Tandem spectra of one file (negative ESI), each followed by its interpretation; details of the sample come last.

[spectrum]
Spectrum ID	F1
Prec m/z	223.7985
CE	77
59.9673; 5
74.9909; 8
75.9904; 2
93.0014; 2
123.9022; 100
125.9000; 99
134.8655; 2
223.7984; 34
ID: Likely inorganic or metal-containing ion. This scan alone may not settle the call. Estimated probability 0.78. Eluted at 0.8 min.

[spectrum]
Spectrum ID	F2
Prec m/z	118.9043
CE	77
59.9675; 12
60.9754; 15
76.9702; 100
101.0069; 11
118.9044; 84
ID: Likely inorganic or metal-containing ion. Estimated probability 0.80. Eluted at 0.8 min.

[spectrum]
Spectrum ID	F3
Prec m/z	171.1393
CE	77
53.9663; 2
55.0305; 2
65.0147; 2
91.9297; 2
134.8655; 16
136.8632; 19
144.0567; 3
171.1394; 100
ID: The ion is C10H19O2-. This scan alone may not settle the call. Eluted at 0.8 min.

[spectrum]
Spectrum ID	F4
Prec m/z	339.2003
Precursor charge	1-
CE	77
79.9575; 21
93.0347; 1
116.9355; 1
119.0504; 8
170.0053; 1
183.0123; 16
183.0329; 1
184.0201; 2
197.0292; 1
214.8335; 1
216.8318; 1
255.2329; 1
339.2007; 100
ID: Probably not a sample metabolite as such: calcium adduct ion, CaC13H35N2O3S-. Estimated probability 0.50. Eluted at 0.8 min.

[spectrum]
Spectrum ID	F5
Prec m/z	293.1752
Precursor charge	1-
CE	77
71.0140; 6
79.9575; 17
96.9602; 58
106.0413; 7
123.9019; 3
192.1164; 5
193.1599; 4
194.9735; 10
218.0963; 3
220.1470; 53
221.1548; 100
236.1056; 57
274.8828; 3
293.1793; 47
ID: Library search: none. No formula scored well. Eluted at 0.8 min.

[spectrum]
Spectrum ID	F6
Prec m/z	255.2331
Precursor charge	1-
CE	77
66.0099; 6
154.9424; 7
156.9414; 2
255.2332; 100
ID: Tentative composition C16H31O2-. Possibly formed in the source. Eluted at 0.7 min.

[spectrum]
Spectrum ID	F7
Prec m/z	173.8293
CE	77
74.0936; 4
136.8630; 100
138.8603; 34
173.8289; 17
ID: Likely inorganic or metal-containing ion. Estimated probability 0.80. Eluted at 0.8 min.

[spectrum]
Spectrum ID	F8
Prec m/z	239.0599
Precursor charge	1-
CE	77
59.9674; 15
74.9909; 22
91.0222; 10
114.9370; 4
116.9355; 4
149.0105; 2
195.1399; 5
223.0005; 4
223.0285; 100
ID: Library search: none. Candidate ion formulas, none certain: C8H15O6S- (69% of fragment height). Eluted at 0.8 min.

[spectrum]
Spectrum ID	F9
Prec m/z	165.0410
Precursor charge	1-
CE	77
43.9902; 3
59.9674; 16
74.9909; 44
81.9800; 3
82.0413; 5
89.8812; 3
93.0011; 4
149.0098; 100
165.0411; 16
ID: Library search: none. Candidate ion formulas, none certain: C6H13OS2- (69% of fragment height). The first would be C6H14OS2 as [M-H]-. If C6H13OS2-: fragments: 149.0098 C5H9OS2-, 74.9909 C2H3OS-. Eluted at 0.8 min.

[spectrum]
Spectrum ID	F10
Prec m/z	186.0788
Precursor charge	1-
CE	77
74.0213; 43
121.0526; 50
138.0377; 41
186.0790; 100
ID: The ion is C9H8N5-. This scan alone may not settle the call. Eluted at 0.7 min.

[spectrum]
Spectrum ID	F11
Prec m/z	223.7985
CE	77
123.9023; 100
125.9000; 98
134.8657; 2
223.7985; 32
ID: Likely inorganic or metal-containing ion. This scan alone may not settle the call. Estimated probability 0.78. Eluted at 0.8 min.

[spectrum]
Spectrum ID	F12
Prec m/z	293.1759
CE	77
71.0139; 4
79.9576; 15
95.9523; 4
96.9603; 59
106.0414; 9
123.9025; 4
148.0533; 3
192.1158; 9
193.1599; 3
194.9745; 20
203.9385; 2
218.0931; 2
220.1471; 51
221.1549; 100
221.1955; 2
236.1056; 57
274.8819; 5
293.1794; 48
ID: Tentatively CC(C)(C)C1=CC(O)(CCC(=O)O)C=C(C(C)(C)C)C1=O (C17H26O4, [M-H]-). This scan alone may not settle the call. Estimated probability 0.64. Eluted at 0.7 min.
Structure candidates for C17H26O4 [M-H]-, most likely first: 0.64 CC(C)(C)C1=CC(O)(CCC(=O)O)C=C(C(C)(C)C)C1=O; 0.09 2-(3,5-ditert-butyl-4-hydroxyphenoxy)propanoic acid, CC(Oc1cc(C(C)(C)C)c(O)c(C(C)(C)C)c1)C(=O)O; 0.27 not listed
Fragment ions: 236.1056 = C13H16O4-•; 221.1549 = C14H21O2- loss of C3H4O2; 220.1471 = C14H20O2-•; 71.0139 = C3H3O2-

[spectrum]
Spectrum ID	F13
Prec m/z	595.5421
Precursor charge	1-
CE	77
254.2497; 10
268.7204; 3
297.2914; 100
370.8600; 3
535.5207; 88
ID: [M+CH3COO]- of C34H68N2O2; a weak lead is N-[2-(hexadecanoylamino)ethyl]hexadecanamide, CCCCCCCCCCCCCCCC(=O)NCCNC(=O)CCCCCCCCCCCCCCC or something close to it. Likely class: Fatty Acyls. Estimated probability 0.50. Eluted at 0.7 min.
Structure candidates for C34H68N2O2 [M+CH3COO]-, most likely first: 0.50 N-[2-(hexadecanoylamino)ethyl]hexadecanamide, CCCCCCCCCCCCCCCC(=O)NCCNC(=O)CCCCCCCCCCCCCCC; 0.05 N-[4-(tetradecanoylamino)butyl]hexadecanamide, CCCCCCCCCCCCCCCC(=O)NCCCCNC(=O)CCCCCCCCCCCCC; 0.45 not listed
Fragment ions: 535.5207 = C34H67N2O2- loss of C2H4O2; 297.2914 = C18H37N2O-; 254.2497 = C16H32NO-

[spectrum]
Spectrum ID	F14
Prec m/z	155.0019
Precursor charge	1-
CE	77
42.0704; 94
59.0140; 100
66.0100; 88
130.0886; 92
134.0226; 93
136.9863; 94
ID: The ion is C3H7O5S-. This scan alone may not settle the call. Some main peaks are unassigned, so the spectrum may be mixed. Eluted at 0.8 min.

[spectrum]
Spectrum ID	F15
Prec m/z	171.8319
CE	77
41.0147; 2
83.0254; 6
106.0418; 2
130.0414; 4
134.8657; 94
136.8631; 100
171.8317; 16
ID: Likely inorganic or metal-containing ion. This scan alone may not settle the call. Estimated probability 0.78. Eluted at 0.7 min.

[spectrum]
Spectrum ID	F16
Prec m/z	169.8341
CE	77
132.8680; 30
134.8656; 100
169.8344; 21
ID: Likely inorganic or metal-containing ion. This scan alone may not settle the call. Estimated probability 0.78. Eluted at 0.8 min.

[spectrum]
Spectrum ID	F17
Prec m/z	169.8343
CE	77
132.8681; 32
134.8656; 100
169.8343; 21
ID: Likely inorganic or metal-containing ion. This scan alone may not settle the call. Estimated probability 0.78. Eluted at 0.7 min.

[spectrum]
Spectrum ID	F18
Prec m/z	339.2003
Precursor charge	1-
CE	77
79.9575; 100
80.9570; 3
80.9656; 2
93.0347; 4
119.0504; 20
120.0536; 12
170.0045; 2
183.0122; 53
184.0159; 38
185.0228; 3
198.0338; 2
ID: Probably not a sample metabolite as such: calcium adduct ion, CaC13H35N2O3S-. Estimated probability 0.50. Eluted at 0.8 min.

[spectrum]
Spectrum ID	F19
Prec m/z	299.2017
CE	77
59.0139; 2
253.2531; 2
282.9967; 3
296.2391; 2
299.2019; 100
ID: Tentative composition C20H27O2-. Eluted at 0.8 min.

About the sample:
Instrument: Thermo Orbitrap Exploris 240
Run type: blank
Sample metadata: material: Bacterial cells
Title: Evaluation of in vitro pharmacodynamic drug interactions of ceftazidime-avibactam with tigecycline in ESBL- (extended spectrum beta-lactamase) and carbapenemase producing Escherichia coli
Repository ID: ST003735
